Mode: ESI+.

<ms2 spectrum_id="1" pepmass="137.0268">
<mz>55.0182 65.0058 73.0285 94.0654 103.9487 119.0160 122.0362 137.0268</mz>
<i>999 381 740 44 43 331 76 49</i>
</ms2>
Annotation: [M+H]+ of C4H8O3S, probably 3-methylsulfinylpropanoic acid, C[S+]([O-])CCC(=O)O. Likely class: Sulfoxides. Confidence 0.72. RT 352 s. Collision energy 30.
Ranked candidates for C4H8O3S [M+H]+: 72% 3-methylsulfinylpropanoic acid, C[S+]([O-])CCC(=O)O; 28% none of these
Annotated peaks: m/z 55.0182 C3H3O+ loss of CH6O2S; m/z 65.0058 CH5OS+ loss of C3H4O2; m/z 73.0285 C3H5O2+ loss of CH4OS; m/z 119.0160 C4H7O2S+ loss of H2O; m/z 137.0268 C4H9O3S+ (precursor)

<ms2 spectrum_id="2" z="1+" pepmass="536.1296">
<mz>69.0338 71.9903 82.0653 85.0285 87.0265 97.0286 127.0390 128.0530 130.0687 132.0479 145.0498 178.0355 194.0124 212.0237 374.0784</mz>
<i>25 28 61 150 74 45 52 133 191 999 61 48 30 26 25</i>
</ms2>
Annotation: Ion formula probably C18H34NO11S3+. Likely class: Organooxygen compounds. Confidence 0.73. RT 347 s. Collision energy 30.
Annotated peaks: m/z 82.0653 C5H8N+; m/z 85.0285 C4H5O2+; m/z 87.0265 C4H7S+; m/z 97.0286 C5H5O2+; m/z 127.0390 C6H7O3+; m/z 128.0530 C6H10NS+; m/z 130.0687 C6H12NS+; m/z 132.0479 C5H10NOS+; m/z 145.0498 C6H9O4+

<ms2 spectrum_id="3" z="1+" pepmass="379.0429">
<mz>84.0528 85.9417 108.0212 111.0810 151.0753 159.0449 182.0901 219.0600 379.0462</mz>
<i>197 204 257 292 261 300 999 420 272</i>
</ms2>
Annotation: Ion formula C15H16KO9+; adduct and structure open. This ion alone may not settle the call. RT 354 s. Collision energy 30.

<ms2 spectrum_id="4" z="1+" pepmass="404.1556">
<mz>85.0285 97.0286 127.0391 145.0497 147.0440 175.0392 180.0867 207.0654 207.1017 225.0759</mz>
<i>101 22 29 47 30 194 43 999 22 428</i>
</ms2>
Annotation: Tentatively Sinapic acid O-glucoside, COc1cc(C=CC(=O)O)cc(OC)c1OC1OC(CO)C(O)C(O)C1O or a related isomer (C17H22O10, [M+NH4]+). Likely class: Organooxygen compounds. Confidence 0.52. RT 348 s. Collision energy 30.
Ranked candidates for C17H22O10 [M+NH4]+: 26% Sinapic acid O-glucoside, COc1cc(C=CC(=O)O)cc(OC)c1OC1OC(CO)C(O)C(O)C1O; 26% Sinapoylhexoside, COc1cc(C=CC(=O)OC2OC(CO)C(O)C(O)C2O)cc(OC)c1O; 48% none of these
Annotated peaks: m/z 85.0285 C4H5O2+; m/z 145.0497 C6H9O4+; m/z 175.0392 C10H7O3+; m/z 180.0867 C6H14NO5+; m/z 207.0654 C11H11O4+; m/z 225.0759 C11H13O5+

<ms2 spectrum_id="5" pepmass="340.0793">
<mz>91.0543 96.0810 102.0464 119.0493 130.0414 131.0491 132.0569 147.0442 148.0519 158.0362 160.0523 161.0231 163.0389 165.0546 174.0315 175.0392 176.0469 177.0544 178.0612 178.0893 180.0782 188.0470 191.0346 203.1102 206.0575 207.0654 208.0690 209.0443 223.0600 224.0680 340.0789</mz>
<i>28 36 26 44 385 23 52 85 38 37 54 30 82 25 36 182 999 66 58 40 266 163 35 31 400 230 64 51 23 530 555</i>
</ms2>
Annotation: Tentative formulas, best first: C16H13F3NO4+ 0.38. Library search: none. RT 354 s. Collision energy 30.

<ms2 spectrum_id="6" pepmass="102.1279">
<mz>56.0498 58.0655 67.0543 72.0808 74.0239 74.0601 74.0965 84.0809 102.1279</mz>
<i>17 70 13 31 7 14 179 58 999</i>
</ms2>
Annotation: [M+H]+ of C6H15N; best candidate, uncertain: Triethylamine, CCN(CC)CC. Likely class: Organonitrogen compounds. Confidence 0.51. RT 351 s. Collision energy 30.
Ranked candidates for C6H15N [M+H]+: 51% Triethylamine, CCN(CC)CC; 49% none of these
Annotated peaks: m/z 58.0655 C3H8N+ loss of C3H8; m/z 72.0808 C4H10N+ loss of C2H6; m/z 74.0965 C4H12N+ loss of C2H4; m/z 102.1279 C6H16N+ (precursor)

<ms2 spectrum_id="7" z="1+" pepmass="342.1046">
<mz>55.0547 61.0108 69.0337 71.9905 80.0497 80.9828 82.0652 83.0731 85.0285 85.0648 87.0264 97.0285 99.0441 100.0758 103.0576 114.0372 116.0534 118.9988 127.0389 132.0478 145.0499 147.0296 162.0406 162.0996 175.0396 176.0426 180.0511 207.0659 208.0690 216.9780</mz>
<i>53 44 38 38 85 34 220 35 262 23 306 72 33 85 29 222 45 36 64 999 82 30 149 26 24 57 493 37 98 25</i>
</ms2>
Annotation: [M+H]+ of C12H23NO6S2; best candidate, uncertain: 4-(methylthio)butyldesulfoglucosinolate, CSCCCCC(=NO)SC1OC(CO)C(O)C(O)C1O. Likely class: Organooxygen compounds. Confidence 0.67. RT 349 s. Collision energy 30.
Ranked candidates for C12H23NO6S2 [M+H]+: 67% 4-(methylthio)butyldesulfoglucosinolate, CSCCCCC(=NO)SC1OC(CO)C(O)C(O)C1O; 33% none of these
Annotated peaks: m/z 55.0547 C4H7+; m/z 61.0108 C2H5S+; m/z 80.0497 C5H6N+; m/z 82.0652 C5H8N+; m/z 85.0285 C4H5O2+; m/z 87.0264 C4H7S+; m/z 97.0285 C5H5O2+; m/z 100.0758 C5H10NO+; m/z 114.0372 C5H8NS+; m/z 116.0534 C5H10NS+; m/z 127.0389 C6H7O3+; m/z 132.0478 C5H10NOS+; m/z 145.0499 C6H9O4+; m/z 162.0406 C6H12NS2+; m/z 180.0511 C6H14NOS2+

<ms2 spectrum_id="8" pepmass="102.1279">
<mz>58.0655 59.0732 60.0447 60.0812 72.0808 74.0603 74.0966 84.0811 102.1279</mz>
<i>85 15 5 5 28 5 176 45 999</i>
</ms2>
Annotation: [M+H]+ of C6H15N; best candidate, uncertain: Triethylamine, CCN(CC)CC. Likely class: Organonitrogen compounds. Confidence 0.50. RT 347 s. Collision energy 30.
Ranked candidates for C6H15N [M+H]+: 50% Triethylamine, CCN(CC)CC; 50% none of these
Annotated peaks: m/z 58.0655 C3H8N+ loss of C3H8; m/z 72.0808 C4H10N+ loss of C2H6; m/z 74.0966 C4H12N+ loss of C2H4; m/z 102.1279 C6H16N+ (precursor)

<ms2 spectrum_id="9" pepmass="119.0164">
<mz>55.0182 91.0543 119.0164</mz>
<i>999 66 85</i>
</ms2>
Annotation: Ion formula probably C4H7O2S+. Confidence 0.59. RT 345 s. Collision energy 30.
Ranked candidates for C4H6O2S [M+H]+: 27% methylsulfanyl prop-2-enoate, C=CC(=O)OSC; 11% sulfanylmethyl prop-2-enoate, C=CC(=O)OCS; 62% none of these
Annotated peaks: m/z 55.0182 C3H3O+ loss of CH4OS; m/z 119.0164 C4H7O2S+ (precursor)

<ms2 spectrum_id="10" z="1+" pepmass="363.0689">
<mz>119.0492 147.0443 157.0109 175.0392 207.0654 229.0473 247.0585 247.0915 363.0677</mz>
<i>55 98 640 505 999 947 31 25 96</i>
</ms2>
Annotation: [M+Na]+ of C15H16O9; best candidate, uncertain: Sinapoyl malate, COc1cc(C=CC(=O)OC(CC(=O)O)C(=O)O)cc(OC)c1O. Likely class: Cinnamic acids and derivatives. Confidence 0.68. RT 353 s. Collision energy 30.
Ranked candidates for C15H16O9 [M+Na]+: 68% Sinapoyl malate, COc1cc(C=CC(=O)OC(CC(=O)O)C(=O)O)cc(OC)c1O; 32% none of these
Annotated peaks: m/z 119.0492 C8H7O+; m/z 147.0443 C9H7O2+; m/z 157.0109 C4H6NaO5+; m/z 175.0392 C10H7O3+; m/z 207.0654 C11H11O4+; m/z 229.0473 C11H10NaO4+; m/z 363.0677 C15H16NaO9+ (precursor)

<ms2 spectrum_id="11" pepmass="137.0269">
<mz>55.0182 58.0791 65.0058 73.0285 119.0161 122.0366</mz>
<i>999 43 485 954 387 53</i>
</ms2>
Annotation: [M+H]+ of C4H8O3S, probably 3-methylsulfinylpropanoic acid, C[S+]([O-])CCC(=O)O. Likely class: Sulfoxides. Confidence 0.72. RT 349 s. Collision energy 30.
Ranked candidates for C4H8O3S [M+H]+: 72% 3-methylsulfinylpropanoic acid, C[S+]([O-])CCC(=O)O; 28% none of these
Annotated peaks: m/z 55.0182 C3H3O+ loss of CH6O2S; m/z 65.0058 CH5OS+ loss of C3H4O2; m/z 73.0285 C3H5O2+ loss of CH4OS; m/z 119.0161 C4H7O2S+ loss of H2O

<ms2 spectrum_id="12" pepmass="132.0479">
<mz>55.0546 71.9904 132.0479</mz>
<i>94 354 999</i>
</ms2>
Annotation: Ion C5H10NOS+, likely [M+H]+ of C5H9NOS; structure open. Confidence 0.86. RT 346 s. Collision energy 30.
Ranked candidates for C5H9NOS [M+H]+: 7% 4-hydroxybutyl thiocyanate, N#CSCCCCO; 7% O=[SH]1=NCCCC=C1; 6% 2-hydroxybutyl thiocyanate, CCC(O)CSC#N; 3% 2-propylsulfinylacetonitrile, CCCS(=O)CC#N; 77% none of these
Annotated peaks: m/z 55.0546 C4H7+ loss of CH3NOS; m/z 71.9904 C2H2NS+ loss of C3H8O; m/z 132.0479 C5H10NOS+ (precursor)

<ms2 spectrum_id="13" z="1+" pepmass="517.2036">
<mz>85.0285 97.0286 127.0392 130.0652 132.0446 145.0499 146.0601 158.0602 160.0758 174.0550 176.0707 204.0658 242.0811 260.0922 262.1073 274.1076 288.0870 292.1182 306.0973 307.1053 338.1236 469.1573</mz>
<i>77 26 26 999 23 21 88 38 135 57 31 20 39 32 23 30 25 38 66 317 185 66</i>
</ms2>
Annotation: Tentatively O=C(O)Cc1cn(C2OC(CO)C(O)C(O)C2OC2OC(CO)C(O)C(O)C2O)c2ccccc12 or a related isomer (C22H29NO12, [M+NH4]+). Confidence 0.68. RT 348 s. Collision energy 30.
Annotated peaks: m/z 85.0285 C4H5O2+; m/z 130.0652 C9H8N+; m/z 146.0601 C9H8NO+; m/z 160.0758 C10H10NO+; m/z 174.0550 C10H8NO2+; m/z 306.0973 C15H16NO6+; m/z 307.1053 C15H17NO6+•; m/z 338.1236 C16H20NO7+

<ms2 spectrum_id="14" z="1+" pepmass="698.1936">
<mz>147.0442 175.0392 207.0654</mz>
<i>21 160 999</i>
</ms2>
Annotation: Ion C30H36NO18+, likely [M+NH4]+ of C30H32O18; structure open. Confidence 0.87. RT 353 s. Collision energy 30.
Annotated peaks: m/z 175.0392 C10H7O3+; m/z 207.0654 C11H11O4+

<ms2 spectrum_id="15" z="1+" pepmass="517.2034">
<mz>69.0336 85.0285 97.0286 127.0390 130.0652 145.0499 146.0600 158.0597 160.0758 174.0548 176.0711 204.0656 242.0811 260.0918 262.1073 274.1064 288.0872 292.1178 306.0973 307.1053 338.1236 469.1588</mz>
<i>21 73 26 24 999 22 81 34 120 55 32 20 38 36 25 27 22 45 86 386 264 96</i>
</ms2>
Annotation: Tentatively O=C(O)Cc1cn(C2OC(CO)C(O)C(O)C2OC2OC(CO)C(O)C(O)C2O)c2ccccc12 or a related isomer (C22H29NO12, [M+NH4]+). Confidence 0.68. RT 352 s. Collision energy 30.
Annotated peaks: m/z 85.0285 C4H5O2+; m/z 130.0652 C9H8N+; m/z 146.0600 C9H8NO+; m/z 160.0758 C10H10NO+; m/z 174.0548 C10H8NO2+; m/z 292.1178 C15H18NO5+; m/z 306.0973 C15H16NO6+; m/z 307.1053 C15H17NO6+•; m/z 338.1236 C16H20NO7+

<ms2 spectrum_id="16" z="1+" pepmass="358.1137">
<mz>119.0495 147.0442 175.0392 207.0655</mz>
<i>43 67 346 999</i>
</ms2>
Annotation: [M+NH4]+ of C15H16O9; best candidate, uncertain: Sinapoyl malate, COc1cc(C=CC(=O)OC(CC(=O)O)C(=O)O)cc(OC)c1O. Likely class: Cinnamic acids and derivatives. Confidence 0.55. RT 346 s. Collision energy 30.
Ranked candidates for C15H16O9 [M+NH4]+: 55% Sinapoyl malate, COc1cc(C=CC(=O)OC(CC(=O)O)C(=O)O)cc(OC)c1O; 45% none of these
Annotated peaks: m/z 119.0495 C8H7O+; m/z 147.0442 C9H7O2+; m/z 175.0392 C10H7O3+; m/z 207.0655 C11H11O4+

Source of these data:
Organism: Arabidopsis thaliana
Acquired on: Thermo Q Exactive HF hybrid Orbitrap
Method: HILIC amide, positive mode
Material: plant tissue
Data set: Arabidopsis Nit1 knockout metabolomics
